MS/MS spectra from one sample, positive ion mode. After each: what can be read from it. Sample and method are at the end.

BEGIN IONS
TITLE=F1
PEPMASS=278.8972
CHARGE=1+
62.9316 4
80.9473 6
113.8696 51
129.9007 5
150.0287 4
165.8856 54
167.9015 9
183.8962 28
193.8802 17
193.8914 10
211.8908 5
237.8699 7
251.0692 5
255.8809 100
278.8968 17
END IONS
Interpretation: Likely inorganic or metal-containing ion. tR 414 s.

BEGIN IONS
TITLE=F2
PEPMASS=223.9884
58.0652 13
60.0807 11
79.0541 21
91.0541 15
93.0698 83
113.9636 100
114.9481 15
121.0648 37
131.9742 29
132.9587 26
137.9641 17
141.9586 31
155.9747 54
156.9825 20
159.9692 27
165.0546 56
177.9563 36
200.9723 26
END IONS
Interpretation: Likely inorganic or metal-containing ion. tR 418 s.

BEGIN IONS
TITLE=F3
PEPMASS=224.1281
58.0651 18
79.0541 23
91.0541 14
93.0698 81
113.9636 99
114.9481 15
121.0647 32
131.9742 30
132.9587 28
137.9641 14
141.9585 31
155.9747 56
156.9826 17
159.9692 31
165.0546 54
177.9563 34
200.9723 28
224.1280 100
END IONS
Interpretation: Best ion formula, uncertain: C12H18NO3+. Much of the strong signal is not assigned to this ion. tR 417 s.

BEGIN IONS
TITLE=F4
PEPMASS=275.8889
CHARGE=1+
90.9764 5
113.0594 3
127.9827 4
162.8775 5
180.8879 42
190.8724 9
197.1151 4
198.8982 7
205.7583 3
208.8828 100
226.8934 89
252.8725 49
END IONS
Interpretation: Likely inorganic or metal-containing ion. tR 417 s.

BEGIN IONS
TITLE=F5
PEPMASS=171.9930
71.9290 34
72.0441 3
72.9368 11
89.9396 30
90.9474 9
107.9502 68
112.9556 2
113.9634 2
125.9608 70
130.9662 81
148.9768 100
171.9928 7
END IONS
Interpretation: Likely inorganic or metal-containing ion. tR 420 s.

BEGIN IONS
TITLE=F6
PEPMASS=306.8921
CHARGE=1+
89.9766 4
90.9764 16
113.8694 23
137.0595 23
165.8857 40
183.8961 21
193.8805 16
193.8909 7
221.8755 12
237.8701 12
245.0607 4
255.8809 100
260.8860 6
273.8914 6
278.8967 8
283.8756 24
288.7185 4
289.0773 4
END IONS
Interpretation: Likely inorganic or metal-containing ion. tR 413 s.

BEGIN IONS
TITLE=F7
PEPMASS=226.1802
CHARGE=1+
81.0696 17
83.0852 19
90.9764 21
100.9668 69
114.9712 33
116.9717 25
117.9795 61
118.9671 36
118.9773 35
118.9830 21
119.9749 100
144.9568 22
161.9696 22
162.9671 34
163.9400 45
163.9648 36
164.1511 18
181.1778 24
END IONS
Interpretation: The ion is C13H24NO2+. This scan alone may not settle the call. Much of the strong signal is not assigned to this ion. tR 416 s.

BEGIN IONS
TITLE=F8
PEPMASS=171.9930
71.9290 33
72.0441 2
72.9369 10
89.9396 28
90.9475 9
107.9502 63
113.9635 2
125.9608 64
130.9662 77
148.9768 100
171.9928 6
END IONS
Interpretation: Likely inorganic or metal-containing ion. tR 414 s.

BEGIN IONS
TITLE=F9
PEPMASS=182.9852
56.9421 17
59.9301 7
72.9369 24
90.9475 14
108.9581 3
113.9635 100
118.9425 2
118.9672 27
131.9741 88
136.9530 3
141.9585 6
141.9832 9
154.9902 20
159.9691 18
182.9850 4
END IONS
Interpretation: Likely inorganic or metal-containing ion. tR 422 s.

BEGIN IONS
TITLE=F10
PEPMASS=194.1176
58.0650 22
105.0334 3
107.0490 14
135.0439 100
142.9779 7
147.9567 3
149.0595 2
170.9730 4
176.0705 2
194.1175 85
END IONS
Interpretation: Likely formula C11H16NO2 ([M]+, ion C11H16NO2+). tR 418 s.
Peak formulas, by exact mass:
  194.1175 C11H16NO2+ precursor
  135.0439 C8H7O2+ (loss of C3H9N)
  107.0490 C7H7O+ (loss of C4H9NO)
  58.0650 C3H8N+
Ranked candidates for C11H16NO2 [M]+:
  (4-carboxyphenyl)methyl-trimethylazanium, C[N+](C)(C)Cc1ccc(C(=O)O)cc1: 0.57
  (3-carboxyphenyl)methyl-trimethylazanium, C[N+](C)(C)Cc1cccc(C(=O)O)c1: 0.06
  not listed: 0.37

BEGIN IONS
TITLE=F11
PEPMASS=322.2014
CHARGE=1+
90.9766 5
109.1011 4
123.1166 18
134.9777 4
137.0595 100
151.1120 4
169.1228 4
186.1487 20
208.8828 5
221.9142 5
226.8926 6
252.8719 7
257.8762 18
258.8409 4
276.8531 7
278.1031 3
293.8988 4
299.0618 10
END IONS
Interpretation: Likely formula C18H27NO4 ([M+H]+, ion C18H28NO4+). This scan alone may not settle the call. tR 418 s.
Peak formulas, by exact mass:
  186.1487 C10H20NO2+
  151.1120 C10H15O+
  137.0595 C8H9O2+
  123.1166 C9H15+
  109.1011 C8H13+

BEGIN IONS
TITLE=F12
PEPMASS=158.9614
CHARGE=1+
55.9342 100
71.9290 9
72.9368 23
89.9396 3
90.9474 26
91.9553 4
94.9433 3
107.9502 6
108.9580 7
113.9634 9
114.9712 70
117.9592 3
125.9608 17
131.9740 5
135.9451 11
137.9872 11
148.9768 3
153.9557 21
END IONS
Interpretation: Likely inorganic or metal-containing ion. tR 415 s.

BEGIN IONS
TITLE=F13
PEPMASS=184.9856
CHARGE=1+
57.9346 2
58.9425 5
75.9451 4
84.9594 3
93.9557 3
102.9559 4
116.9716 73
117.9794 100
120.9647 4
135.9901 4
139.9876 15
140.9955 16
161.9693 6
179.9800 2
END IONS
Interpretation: Likely inorganic or metal-containing ion. tR 414 s.

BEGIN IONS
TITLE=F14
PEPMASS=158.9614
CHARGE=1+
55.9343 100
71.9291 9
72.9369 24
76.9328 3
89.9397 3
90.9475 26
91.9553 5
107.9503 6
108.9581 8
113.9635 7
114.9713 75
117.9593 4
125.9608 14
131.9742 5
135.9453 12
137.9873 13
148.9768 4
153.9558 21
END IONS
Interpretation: Likely inorganic or metal-containing ion. tR 421 s.

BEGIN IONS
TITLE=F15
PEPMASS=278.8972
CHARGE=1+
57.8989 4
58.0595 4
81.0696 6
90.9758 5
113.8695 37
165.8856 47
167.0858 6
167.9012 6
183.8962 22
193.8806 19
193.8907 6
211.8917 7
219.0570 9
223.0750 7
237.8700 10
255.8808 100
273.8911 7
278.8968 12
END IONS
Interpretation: Likely inorganic or metal-containing ion. tR 421 s.

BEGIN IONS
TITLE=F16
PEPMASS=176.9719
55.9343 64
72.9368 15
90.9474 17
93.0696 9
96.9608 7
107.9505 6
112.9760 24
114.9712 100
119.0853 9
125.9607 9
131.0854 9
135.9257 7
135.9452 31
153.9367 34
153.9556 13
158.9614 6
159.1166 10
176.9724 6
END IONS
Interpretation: Likely inorganic or metal-containing ion. tR 417 s.

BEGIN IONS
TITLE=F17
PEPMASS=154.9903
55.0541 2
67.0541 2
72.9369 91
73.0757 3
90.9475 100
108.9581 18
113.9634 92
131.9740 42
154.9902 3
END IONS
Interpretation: Likely inorganic or metal-containing ion. tR 418 s.

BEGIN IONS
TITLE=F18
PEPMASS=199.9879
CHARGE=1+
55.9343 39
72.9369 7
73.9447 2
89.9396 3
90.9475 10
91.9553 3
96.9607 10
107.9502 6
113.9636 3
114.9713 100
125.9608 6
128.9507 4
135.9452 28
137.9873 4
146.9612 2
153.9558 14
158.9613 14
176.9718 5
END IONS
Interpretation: Likely inorganic or metal-containing ion. tR 419 s.

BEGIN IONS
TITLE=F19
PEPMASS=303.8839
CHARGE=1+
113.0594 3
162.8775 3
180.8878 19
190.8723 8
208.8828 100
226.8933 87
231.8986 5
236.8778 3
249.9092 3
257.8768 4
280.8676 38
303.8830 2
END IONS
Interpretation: Likely inorganic or metal-containing ion. tR 422 s.

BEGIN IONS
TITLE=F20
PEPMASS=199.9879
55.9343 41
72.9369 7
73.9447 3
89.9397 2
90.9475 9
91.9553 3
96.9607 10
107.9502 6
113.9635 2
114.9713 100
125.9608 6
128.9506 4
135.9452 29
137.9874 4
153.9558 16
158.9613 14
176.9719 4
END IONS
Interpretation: Likely inorganic or metal-containing ion. tR 413 s.

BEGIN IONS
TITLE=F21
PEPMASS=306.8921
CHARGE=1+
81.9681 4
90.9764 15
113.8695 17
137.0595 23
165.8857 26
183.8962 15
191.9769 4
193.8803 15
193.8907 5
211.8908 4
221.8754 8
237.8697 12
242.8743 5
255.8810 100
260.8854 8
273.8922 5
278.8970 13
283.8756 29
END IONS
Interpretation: Likely inorganic or metal-containing ion. tR 421 s.

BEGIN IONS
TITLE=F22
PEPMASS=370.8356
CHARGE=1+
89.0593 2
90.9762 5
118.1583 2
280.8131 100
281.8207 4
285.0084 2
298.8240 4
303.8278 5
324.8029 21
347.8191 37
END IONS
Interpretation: Likely inorganic or metal-containing ion. tR 419 s.

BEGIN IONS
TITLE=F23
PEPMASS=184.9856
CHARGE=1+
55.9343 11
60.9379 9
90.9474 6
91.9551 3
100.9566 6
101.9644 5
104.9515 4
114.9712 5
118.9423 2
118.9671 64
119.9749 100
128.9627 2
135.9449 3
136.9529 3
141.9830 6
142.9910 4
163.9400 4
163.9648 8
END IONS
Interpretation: Likely inorganic or metal-containing ion. tR 415 s.

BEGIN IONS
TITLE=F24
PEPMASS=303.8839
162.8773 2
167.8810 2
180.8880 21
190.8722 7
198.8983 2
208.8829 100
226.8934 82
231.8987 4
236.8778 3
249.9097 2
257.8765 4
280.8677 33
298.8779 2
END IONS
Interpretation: Likely inorganic or metal-containing ion. tR 416 s.

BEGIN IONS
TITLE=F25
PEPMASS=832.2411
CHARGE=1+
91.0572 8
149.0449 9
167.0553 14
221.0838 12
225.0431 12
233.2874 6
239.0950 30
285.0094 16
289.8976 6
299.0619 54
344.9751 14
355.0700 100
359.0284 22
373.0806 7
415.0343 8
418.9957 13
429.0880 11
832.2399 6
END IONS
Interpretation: Likely siloxane background ion. tR 423 s.

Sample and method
MS platform: Orbitrap Fusion Lumos
Study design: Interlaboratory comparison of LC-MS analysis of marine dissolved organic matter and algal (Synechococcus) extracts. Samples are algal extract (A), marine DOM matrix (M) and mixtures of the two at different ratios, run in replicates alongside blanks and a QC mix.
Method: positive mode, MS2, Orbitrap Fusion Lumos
Run type: pooled QC
Title: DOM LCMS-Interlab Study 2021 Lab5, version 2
